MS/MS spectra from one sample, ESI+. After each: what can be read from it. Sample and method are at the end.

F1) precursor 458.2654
pic 69.035 / 29
pic 122.097 / 79 = C8H12N+
pic 134.060 / 225 = C8H8NO+
pic 152.071 / 999 = C8H10NO2+
pic 153.075 / 30
pic 154.086 / 218 = C8H12NO2+
pic 180.102 / 445 = C10H14NO2+
pic 182.118 / 658 = C10H16NO2+
pic 215.139 / 35
pic 245.165 / 47 = C15H21N2O+
pic 247.181 / 129 = C15H23N2O+
pic 305.185 / 52 = C17H25N2O3+ (loss of C8H11NO2)
pic 307.201 / 449 = C17H27N2O3+ (loss of C8H9NO2)
pic 315.170 / 40
pic 319.362 / 33
pic 458.264 / 117 = C25H36N3O5+ precursor
ID: Tentative composition C25H36N3O5+. RT 151 s.

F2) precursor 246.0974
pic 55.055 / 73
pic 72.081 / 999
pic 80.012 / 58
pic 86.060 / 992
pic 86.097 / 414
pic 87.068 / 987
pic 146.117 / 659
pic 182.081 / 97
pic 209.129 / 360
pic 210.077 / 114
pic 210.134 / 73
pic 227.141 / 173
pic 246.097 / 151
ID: Candidate ion formulas, none certain: C10H16NO6+ (78% of fragment height). Top candidate: [M+H]+ of C10H15NO6. Under C10H16NO6+: fragment formulas: 210.077 C10H12NO4+, 182.081 C9H12NO3+, 146.117 C7H16NO2+, 86.097 C5H12N+, 86.060 C4H8NO+, 80.012 C4H2NO+, 72.081 C4H10N+, 55.055 C4H7+. Losses from the precursor: 2 H2O to 210.077. RT 160 s.

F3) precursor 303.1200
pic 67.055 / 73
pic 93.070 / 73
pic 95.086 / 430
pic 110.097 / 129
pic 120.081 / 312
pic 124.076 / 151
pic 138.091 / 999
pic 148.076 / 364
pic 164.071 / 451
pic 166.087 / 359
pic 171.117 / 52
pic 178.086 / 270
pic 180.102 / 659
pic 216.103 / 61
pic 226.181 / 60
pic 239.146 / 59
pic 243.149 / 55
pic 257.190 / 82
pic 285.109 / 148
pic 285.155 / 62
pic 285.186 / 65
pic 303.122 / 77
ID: Losses from the precursor: H2O to 285.109. Small ions: 171.117 C13H15+, 138.091 C8H12NO+, 124.076 C7H10NO+, 120.081 C8H10N+, 110.097 C7H12N+, 95.086 C7H11+, 93.070 C7H9+, 67.055 C5H7+. Possible markers: 120.081 (phenylalanine immonium). RT 204 s.

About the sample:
Organism or sample type: Rattus norvegicus
Acquired on: Q Exactive
Preparation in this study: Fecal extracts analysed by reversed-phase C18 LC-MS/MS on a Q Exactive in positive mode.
Sample: treatment: control diet; material: feces; setting: normal light-dark cycle
Study: ONR Primary - Rat - fecal
